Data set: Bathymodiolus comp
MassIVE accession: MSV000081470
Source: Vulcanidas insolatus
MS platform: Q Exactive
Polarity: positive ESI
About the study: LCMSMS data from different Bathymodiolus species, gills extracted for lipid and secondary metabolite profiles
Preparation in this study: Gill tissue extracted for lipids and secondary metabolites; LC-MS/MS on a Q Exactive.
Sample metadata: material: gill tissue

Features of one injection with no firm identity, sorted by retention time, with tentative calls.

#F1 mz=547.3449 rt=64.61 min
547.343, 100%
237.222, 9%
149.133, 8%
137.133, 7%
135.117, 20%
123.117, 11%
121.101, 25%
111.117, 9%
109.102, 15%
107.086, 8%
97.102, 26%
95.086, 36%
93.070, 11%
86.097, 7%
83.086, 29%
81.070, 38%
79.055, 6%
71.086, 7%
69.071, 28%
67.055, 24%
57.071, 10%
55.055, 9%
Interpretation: By mass alone: 149.133 C11H17+, 137.133 C10H17+, 135.117 C10H15+, 123.117 C9H15+, 121.101 C9H13+, 111.117 C8H15+, 109.102 C8H13+, 107.086 C8H11+, 97.102 C7H13+, 95.086 C7H11+, 93.070 C7H9+, 86.097 C5H12N+, 83.086 C6H11+, 81.070 C6H9+, 79.055 C6H7+, 71.086 C5H11+, 69.071 C5H9+, 67.055 C5H7+.

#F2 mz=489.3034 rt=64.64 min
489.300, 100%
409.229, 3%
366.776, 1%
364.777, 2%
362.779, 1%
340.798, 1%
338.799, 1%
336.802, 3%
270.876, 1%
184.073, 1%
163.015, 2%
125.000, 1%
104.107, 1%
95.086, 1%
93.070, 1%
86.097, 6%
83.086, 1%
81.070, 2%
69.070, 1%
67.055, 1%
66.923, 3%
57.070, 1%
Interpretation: By mass alone: 104.107 C5H14NO+, 95.086 C7H11+, 93.070 C7H9+, 86.097 C5H12N+, 83.086 C6H11+, 81.070 C6H9+, 69.070 C5H9+, 67.055 C5H7+, 57.070 C4H9+.

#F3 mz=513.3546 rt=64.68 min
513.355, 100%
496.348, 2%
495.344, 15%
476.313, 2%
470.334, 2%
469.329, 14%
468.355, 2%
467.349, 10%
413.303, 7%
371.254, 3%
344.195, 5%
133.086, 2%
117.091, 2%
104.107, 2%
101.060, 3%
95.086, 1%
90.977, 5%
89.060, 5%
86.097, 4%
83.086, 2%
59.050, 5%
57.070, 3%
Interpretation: Ranked ion formulas (unconfirmed): C27H49N2O7+ (score 0.52, explains 71%). If right, neutral C27H48N2O7, [M+H]+. Assuming C27H49N2O7+: assigned ions: 495.344 C27H47N2O6+, 469.329 C25H45N2O6+, 467.349 C26H47N2O5+, 413.303 C22H41N2O5+, 117.091 C6H13O2+, 104.107 C5H14NO+, 101.060 C5H9O2+, 95.086 C7H11+, 86.097 C5H12N+, 83.086 C6H11+, 59.050 C3H7O+, 57.070 C4H9+.

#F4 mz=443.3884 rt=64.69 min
443.389, 100% [C30H51O2+ (precursor)]
343.173, 4%
243.174, 3% [C17H23O+]
236.173, 3%
235.169, 41% [C15H23O2+]
189.164, 4% [C14H21+]
139.016, 2%
121.101, 3% [C9H13+]
117.091, 7% [C6H13O2+]
109.101, 3% [C8H13+]
107.086, 2% [C8H11+]
95.086, 4% [C7H11+]
90.977, 17%
86.097, 4%
83.086, 3% [C6H11+]
81.070, 6% [C6H9+]
71.086, 2% [C5H11+]
69.071, 3% [C5H9+]
67.055, 2% [C5H7+]
60.053, 2%
59.050, 22% [C3H7O+]
57.071, 4% [C4H9+]
Interpretation: Ion C30H51O2+, likely [M+H]+ of C30H50O2; structure open.

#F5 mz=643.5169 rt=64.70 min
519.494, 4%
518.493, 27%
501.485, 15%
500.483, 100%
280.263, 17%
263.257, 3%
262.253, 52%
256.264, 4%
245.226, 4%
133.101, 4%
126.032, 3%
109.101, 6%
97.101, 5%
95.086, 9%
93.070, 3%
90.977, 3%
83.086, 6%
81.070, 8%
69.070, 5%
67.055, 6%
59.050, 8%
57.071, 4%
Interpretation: Composition C36H72N2O5P+; not identified further.

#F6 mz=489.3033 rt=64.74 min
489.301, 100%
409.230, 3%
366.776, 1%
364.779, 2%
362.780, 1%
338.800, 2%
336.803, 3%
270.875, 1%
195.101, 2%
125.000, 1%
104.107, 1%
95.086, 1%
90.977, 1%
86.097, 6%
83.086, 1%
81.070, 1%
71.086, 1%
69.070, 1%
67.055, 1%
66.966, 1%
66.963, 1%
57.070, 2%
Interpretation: By mass alone: 104.107 C5H14NO+, 95.086 C7H11+, 86.097 C5H12N+, 83.086 C6H11+, 81.070 C6H9+, 71.086 C5H11+, 69.070 C5H9+, 67.055 C5H7+, 57.070 C4H9+.

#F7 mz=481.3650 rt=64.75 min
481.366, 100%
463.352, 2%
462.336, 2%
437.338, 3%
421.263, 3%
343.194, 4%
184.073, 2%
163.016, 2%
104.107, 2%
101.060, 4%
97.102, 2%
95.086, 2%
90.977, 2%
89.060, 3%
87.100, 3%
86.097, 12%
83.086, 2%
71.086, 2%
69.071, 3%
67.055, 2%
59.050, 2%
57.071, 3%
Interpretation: By mass alone: 104.107 C5H14NO+, 101.060 C5H9O2+, 97.102 C7H13+, 95.086 C7H11+, 89.060 C4H9O2+, 86.097 C5H12N+, 83.086 C6H11+, 71.086 C5H11+, 69.071 C5H9+, 67.055 C5H7+.

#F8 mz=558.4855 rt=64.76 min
558.486, 100% [C34H65NNaO3+ (precursor)]
529.469, 1%
469.521, 1%
439.340, 1%
401.373, 1%
362.782, 1%
184.073, 1%
175.134, 1%
117.091, 13% [C6H13O2+]
115.076, 1%
104.107, 3% [C5H14NO+]
101.060, 1%
95.086, 1%
90.977, 1%
89.060, 1%
86.097, 2% [C5H12N+]
81.070, 1%
71.086, 1%
69.071, 1%
59.050, 41% [C3H7O+]
57.071, 1%
57.034, 2%
Interpretation: Likely the lipid Cer 34:2;O2 (C34H65NO3, [M+Na]+). This ion alone may not settle the call.

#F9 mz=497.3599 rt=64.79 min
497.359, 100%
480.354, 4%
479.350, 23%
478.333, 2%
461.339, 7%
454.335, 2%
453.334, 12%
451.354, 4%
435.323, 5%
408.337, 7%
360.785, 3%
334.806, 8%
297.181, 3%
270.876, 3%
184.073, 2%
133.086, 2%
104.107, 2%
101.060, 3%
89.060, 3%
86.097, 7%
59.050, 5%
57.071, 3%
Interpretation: Mass differences fit 2 H2O to 461.339. By mass alone: 133.086 C6H13O3+, 104.107 C5H14NO+, 101.060 C5H9O2+, 89.060 C4H9O2+, 86.097 C5H12N+, 59.050 C3H7O+.

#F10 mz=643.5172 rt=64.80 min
519.495, 3%
518.493, 24%
501.487, 15%
500.483, 100% [C34H62NO+ (loss of C2H10NO4P)]
280.263, 19%
262.253, 54% [C18H32N+]
245.226, 3%
121.101, 4%
109.102, 5% [C8H13+]
97.102, 3%
95.086, 9% [C7H11+]
91.055, 2%
90.977, 4%
89.060, 2%
86.097, 4% [C5H12N+]
83.086, 4% [C6H11+]
81.070, 9% [C6H9+]
69.071, 5% [C5H9+]
67.055, 6% [C5H7+]
59.050, 7% [C3H7O+]
57.071, 4% [C4H9+]
57.034, 2%
Interpretation: [M+H]+ of C36H71N2O5P; a weak lead is CCCCCCCCCC=CCCC=CC(O)C(COP(=O)(O)CCN)NC(=O)CCCCCCCCCCCCCCC or something close to it. Likely class: Sphingolipids.
Possible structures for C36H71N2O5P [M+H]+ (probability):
- CCCCCCCCCC=CCCC=CC(O)C(COP(=O)(O)CCN)NC(=O)CCCCCCCCCCCCCCC, p=0.28
- not listed, p=0.72

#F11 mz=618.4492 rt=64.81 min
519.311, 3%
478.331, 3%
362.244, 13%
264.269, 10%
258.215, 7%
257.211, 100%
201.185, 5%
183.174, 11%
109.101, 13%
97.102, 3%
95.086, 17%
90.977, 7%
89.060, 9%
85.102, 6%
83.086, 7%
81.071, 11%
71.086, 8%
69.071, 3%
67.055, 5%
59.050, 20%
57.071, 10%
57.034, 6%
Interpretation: Composition C33H65NO7P+; not identified further.

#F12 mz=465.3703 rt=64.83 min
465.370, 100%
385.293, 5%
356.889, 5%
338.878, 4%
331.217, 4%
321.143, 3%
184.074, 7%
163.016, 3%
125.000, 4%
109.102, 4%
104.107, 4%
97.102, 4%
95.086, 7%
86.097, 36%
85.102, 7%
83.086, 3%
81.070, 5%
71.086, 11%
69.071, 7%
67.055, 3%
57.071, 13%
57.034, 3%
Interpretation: By mass alone: 109.102 C8H13+, 104.107 C5H14NO+, 97.102 C7H13+, 95.086 C7H11+, 86.097 C5H12N+, 85.102 C6H13+, 83.086 C6H11+, 81.070 C6H9+, 71.086 C5H11+, 69.071 C5H9+, 67.055 C5H7+, 57.034 C3H5O+.

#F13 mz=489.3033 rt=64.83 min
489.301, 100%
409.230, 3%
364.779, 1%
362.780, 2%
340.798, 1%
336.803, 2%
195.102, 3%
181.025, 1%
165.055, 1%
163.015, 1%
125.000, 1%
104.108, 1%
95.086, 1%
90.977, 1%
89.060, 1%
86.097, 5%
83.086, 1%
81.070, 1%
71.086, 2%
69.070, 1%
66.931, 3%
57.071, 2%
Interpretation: By mass alone: 104.108 C5H14NO+, 95.086 C7H11+, 89.060 C4H9O2+, 86.097 C5H12N+, 83.086 C6H11+, 81.070 C6H9+, 71.086 C5H11+, 69.070 C5H9+.

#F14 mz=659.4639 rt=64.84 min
659.469, 100% [C41H64NaO5+ (precursor)]
621.148, 4%
541.649, 6%
525.658, 9%
345.303, 4%
269.267, 7%
268.262, 6%
262.252, 6%
191.154, 4%
184.074, 16% [C9H12O4+•]
133.086, 7%
117.092, 5% [C6H13O2+]
104.107, 6%
101.060, 35% [C5H9O2+]
90.977, 9%
89.060, 10%
87.045, 8% [C4H7O2+]
86.097, 5%
69.070, 5% [C5H9+]
59.050, 62% [C3H7O+]
57.071, 6% [C4H9+]
57.034, 7% [C3H5O+]
Interpretation: Ion C41H64NaO5+, likely [M+Na]+ of C41H64O5; structure open. Likely class: Glycerolipids. A better scan would help confirm this.

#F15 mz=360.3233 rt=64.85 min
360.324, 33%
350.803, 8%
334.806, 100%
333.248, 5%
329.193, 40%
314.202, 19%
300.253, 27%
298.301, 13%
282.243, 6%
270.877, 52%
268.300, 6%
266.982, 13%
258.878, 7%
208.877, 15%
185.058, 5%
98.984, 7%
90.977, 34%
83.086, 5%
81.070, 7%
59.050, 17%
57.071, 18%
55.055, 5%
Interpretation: Ion formula probably C22H43NNaO+. This ion alone may not settle the call.

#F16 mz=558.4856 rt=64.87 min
558.486, 100% [C34H65NNaO3+ (precursor)]
439.342, 1%
364.783, 1%
278.949, 1%
263.864, 1%
224.818, 1%
175.134, 2% [C9H19O3+]
146.982, 1%
137.821, 1%
119.986, 1%
117.091, 16% [C6H13O2+]
115.076, 2%
104.108, 2% [C5H14NO+]
90.978, 2%
89.060, 1%
86.097, 5% [C5H12N+]
83.086, 1%
80.948, 1%
71.086, 1%
59.050, 46% [C3H7O+]
57.071, 3% [C4H9+]
57.034, 5% [C3H5O+]
Interpretation: Likely the lipid Cer 34:2;O2 (C34H65NO3, [M+Na]+). This ion alone may not settle the call.

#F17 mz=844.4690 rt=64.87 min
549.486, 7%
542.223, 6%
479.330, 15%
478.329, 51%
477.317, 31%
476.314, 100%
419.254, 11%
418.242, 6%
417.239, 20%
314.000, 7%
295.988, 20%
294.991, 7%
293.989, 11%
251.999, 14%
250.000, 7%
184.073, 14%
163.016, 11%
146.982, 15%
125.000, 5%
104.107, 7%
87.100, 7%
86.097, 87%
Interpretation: By mass alone: 104.107 C5H14NO+, 86.097 C5H12N+.

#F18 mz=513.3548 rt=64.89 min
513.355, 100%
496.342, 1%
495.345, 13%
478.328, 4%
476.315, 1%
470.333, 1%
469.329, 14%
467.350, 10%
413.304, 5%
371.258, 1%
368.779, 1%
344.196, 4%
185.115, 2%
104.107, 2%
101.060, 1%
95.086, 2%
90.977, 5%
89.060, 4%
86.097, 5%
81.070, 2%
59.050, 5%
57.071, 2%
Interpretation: Mass differences fit H2O to 495.345, CH2O2 to 467.350. By mass alone: 104.107 C5H14NO+, 101.060 C5H9O2+, 95.086 C7H11+, 89.060 C4H9O2+, 86.097 C5H12N+, 81.070 C6H9+, 57.071 C4H9+. Ranked ion formulas (unconfirmed): C27H49N2O7+ (score 0.11, explains 64%).

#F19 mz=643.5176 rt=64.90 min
518.493, 23%
501.486, 13%
500.483, 100% [C34H62NO+ (loss of C2H10NO4P)]
280.264, 21% [C18H34NO+]
263.257, 5%
262.253, 54% [C18H32N+]
256.264, 4% [C16H34NO+]
245.226, 3%
121.101, 4%
109.102, 6% [C8H13+]
101.060, 3%
97.102, 3%
95.086, 8% [C7H11+]
90.977, 5%
89.060, 3%
83.086, 5% [C6H11+]
81.071, 9% [C6H9+]
69.070, 5% [C5H9+]
67.055, 5% [C5H7+]
66.892, 5%
59.050, 9% [C3H7O+]
57.034, 2%
Interpretation: [M+H]+ of C36H71N2O5P; a weak lead is CCCCCCCCCC=CCCC=CC(O)C(COP(=O)(O)CCN)NC(=O)CCCCCCCCCCCCCCC or something close to it. Likely class: Sphingolipids.
Possible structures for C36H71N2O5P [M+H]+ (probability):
- CCCCCCCCCC=CCCC=CC(O)C(COP(=O)(O)CCN)NC(=O)CCCCCCCCCCCCCCC, p=0.28
- not listed, p=0.72

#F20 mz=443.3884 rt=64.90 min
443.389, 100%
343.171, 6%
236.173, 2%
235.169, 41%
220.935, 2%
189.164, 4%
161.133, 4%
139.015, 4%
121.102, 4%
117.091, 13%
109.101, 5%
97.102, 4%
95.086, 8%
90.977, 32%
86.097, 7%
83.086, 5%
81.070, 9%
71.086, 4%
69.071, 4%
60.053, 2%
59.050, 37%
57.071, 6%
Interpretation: By mass alone: 161.133 C12H17+, 121.102 C9H13+, 117.091 C6H13O2+, 109.101 C8H13+, 97.102 C7H13+, 95.086 C7H11+, 86.097 C5H12N+, 83.086 C6H11+, 81.070 C6H9+, 71.086 C5H11+, 69.071 C5H9+, 57.071 C4H9+.

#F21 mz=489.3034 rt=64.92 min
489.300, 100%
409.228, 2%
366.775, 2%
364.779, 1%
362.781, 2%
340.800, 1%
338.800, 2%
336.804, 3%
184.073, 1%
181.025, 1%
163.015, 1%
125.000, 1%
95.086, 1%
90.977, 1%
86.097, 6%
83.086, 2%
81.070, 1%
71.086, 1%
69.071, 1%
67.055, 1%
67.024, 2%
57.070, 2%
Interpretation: By mass alone: 95.086 C7H11+, 86.097 C5H12N+, 83.086 C6H11+, 81.070 C6H9+, 71.086 C5H11+, 67.055 C5H7+, 57.070 C4H9+.

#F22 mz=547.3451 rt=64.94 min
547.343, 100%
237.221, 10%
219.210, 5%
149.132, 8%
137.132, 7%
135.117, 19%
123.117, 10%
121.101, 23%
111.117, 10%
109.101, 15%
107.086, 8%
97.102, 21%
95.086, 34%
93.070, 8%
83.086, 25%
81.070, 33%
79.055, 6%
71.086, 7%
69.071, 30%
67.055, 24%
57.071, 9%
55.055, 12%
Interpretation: By mass alone: 135.117 C10H15+, 123.117 C9H15+, 121.101 C9H13+, 111.117 C8H15+, 109.101 C8H13+, 107.086 C8H11+, 97.102 C7H13+, 95.086 C7H11+, 93.070 C7H9+, 83.086 C6H11+, 81.070 C6H9+, 79.055 C6H7+, 71.086 C5H11+, 69.071 C5H9+, 67.055 C5H7+. Ranked ion formulas (unconfirmed): C32H51O5S+ (score 0.30, explains 80%); C26H52NaO10+ (score 0.14, explains 80%).
